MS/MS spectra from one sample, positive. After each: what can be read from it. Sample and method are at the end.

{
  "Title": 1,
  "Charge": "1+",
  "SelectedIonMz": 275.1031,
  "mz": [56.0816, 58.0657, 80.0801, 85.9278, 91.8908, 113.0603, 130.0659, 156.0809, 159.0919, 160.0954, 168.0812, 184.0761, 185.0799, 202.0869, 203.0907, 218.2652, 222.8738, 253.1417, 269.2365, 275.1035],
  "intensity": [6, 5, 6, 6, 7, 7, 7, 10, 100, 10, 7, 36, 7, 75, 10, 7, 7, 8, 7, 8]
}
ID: Tentative formulas, best first: C14H15N2O4+ 0.87. Top candidate: [M+H]+ of C14H14N2O4. If C14H15N2O4+: fragments: 202.0869 C12H12NO2+, 184.0761 C12H10NO+, 168.0812 C12H10N+, 159.0919 C10H11N2+, 156.0809 C11H10N+, 130.0659 C9H8N+, 113.0603 C6H9O2+, 58.0657 C3H8N+. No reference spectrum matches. Retention time: 2.5 min.

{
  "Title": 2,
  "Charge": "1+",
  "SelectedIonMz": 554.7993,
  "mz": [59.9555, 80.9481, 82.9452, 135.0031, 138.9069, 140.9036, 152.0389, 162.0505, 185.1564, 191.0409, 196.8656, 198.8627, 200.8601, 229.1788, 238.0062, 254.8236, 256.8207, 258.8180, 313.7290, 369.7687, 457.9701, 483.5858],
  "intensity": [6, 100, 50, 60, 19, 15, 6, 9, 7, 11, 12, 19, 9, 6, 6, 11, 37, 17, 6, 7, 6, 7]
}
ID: Reads as inorganic or metal-containing ion. (p = 0.80). Retention time: 0.3 min.

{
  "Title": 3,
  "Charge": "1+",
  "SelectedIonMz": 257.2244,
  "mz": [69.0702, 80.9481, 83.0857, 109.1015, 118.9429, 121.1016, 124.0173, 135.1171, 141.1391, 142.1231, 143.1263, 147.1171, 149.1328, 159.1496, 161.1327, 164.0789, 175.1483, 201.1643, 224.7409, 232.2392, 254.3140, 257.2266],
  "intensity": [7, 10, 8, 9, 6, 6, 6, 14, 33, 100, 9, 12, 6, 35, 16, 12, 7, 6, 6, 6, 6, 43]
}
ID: Low-mass fragments fit 159.1496 C8H19N2O+, 149.1328 C11H17+, 142.1231 C8H16NO+, 141.1391 C8H17N2+, 135.1171 C10H15+, 121.1016 C9H13+, 109.1015 C8H13+, 83.0857 C6H11+, 69.0702 C5H9+. No confident formula. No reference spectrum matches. Retention time: 3.9 min.

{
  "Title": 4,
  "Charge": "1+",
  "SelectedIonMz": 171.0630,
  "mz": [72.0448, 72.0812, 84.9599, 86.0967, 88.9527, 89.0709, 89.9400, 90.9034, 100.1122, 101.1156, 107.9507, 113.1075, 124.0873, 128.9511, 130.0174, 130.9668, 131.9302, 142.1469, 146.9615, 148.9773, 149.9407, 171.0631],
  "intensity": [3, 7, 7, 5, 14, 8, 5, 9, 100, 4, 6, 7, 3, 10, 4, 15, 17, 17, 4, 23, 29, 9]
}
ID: Ion formula probably C6H12NaO4+. This spectrum alone may not be enough to confirm it. Much of the strong signal is not assigned to this ion. Retention time: 0.6 min.

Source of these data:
Species: Homo sapiens
Acquired on: Q Exactive
Material: serum
Project: U19 T1000 Serum Untargeted Metabolomics
